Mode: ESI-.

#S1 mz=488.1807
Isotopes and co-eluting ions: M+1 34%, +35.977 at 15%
488.1807;0.607[precursor] 335.1389;0.042[C20H19N2O3-] 321.1229;0.149[C19H17N2O3-] 280.0600;0.036 206.0812;0.033 192.0658;0.168[C10H10NO3-] 174.0554;0.039 152.0347;1.000[C7H6NO3-] 112.9853;0.021 108.0451;0.236[C6H6NO-]
Best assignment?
Likely formula C27H27N3O6 ([M-H]-, ion C27H26N3O6-). It comes off at 1.7 min. CE 35.

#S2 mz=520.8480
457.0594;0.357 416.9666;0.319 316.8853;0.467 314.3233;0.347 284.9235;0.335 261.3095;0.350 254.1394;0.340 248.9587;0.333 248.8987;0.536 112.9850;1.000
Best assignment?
Reads as inorganic or metal-containing ion. This scan alone may not settle the call. The spectrum may be mixed. It comes off at 1.5 min. CE 35.

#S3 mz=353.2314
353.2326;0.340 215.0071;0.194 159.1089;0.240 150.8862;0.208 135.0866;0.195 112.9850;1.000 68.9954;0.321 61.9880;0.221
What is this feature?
Ion formula C20H33O5-; adduct and structure open. This scan alone may not settle the call. Some main peaks are unassigned, so the spectrum may be mixed. The spectrum may be mixed. It comes off at 1.6 min. CE 35.

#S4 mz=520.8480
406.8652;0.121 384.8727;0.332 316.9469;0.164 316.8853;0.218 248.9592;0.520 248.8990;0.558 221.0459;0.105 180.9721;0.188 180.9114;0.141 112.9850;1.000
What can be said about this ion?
Reads as inorganic or metal-containing ion. The spectrum may be mixed. It comes off at 1.4 min. CE 35.

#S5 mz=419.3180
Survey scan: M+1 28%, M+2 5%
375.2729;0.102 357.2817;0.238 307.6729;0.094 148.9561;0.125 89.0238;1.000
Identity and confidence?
Formula candidates: C23H47O4S- (60% of fragment height). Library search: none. It comes off at 1.4 min. CE 35.

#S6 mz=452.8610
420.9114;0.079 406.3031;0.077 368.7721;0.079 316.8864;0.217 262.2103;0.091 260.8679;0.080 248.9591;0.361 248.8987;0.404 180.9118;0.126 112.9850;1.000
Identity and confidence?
Reads as inorganic or metal-containing ion. The spectrum may be mixed. It comes off at 1.5 min. CE 35.

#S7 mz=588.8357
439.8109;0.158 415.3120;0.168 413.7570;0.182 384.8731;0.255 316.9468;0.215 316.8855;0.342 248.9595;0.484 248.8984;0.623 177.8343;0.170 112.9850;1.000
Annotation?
Reads as inorganic or metal-containing ion. The spectrum may be mixed. It comes off at 1.4 min. CE 35.

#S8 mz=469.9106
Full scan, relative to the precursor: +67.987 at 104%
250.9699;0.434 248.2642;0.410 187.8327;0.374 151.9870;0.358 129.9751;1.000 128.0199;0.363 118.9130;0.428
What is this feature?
Reads as inorganic or metal-containing ion. It comes off at 1.4 min. CE 35.

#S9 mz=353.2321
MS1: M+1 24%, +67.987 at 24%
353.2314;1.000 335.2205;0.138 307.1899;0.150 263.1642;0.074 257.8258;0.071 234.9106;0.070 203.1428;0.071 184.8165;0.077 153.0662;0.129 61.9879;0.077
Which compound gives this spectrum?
Best ion formula, uncertain: C20H33O5-. It comes off at 1.7 min. CE 35.

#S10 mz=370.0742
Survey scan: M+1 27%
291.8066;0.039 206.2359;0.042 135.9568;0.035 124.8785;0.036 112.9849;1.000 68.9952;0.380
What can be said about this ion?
Reads as inorganic or metal-containing ion. It comes off at 1.6 min. CE 35.

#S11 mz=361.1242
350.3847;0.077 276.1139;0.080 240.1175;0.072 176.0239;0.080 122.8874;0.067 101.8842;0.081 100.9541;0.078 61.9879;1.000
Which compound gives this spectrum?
Formula candidates: C14H21N2O9- (34% of fragment height). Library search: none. It comes off at 1.4 min. CE 35.

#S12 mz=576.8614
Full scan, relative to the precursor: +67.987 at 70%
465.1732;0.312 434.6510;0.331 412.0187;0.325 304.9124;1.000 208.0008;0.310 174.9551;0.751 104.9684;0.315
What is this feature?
Reads as inorganic or metal-containing ion. It comes off at 1.4 min. CE 35.

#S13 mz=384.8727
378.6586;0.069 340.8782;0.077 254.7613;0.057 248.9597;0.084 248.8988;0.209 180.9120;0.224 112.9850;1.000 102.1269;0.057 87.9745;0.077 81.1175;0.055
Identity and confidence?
Reads as inorganic or metal-containing ion. The spectrum may be mixed. It comes off at 1.5 min. CE 35.

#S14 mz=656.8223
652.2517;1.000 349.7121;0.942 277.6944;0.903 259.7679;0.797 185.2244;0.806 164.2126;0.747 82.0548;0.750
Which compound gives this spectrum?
Reads as inorganic or metal-containing ion. This scan alone may not settle the call. The spectrum may be mixed. It comes off at 1.5 min. CE 35.

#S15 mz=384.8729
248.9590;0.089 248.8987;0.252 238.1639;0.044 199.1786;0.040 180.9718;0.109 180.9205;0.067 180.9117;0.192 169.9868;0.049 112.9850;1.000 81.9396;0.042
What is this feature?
Reads as inorganic or metal-containing ion. The spectrum may be mixed. It comes off at 1.4 min. CE 35.

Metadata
Source: Homo sapiens
Mass spectrometer: Obitrap ID-X Tribrid
Sample: clinical group: deceased body donor; time: 872 days post-mortem; material: tibial bone; method: HILIC, negative ESI, metabolomics; decomposition stage: Skeletonised
Study: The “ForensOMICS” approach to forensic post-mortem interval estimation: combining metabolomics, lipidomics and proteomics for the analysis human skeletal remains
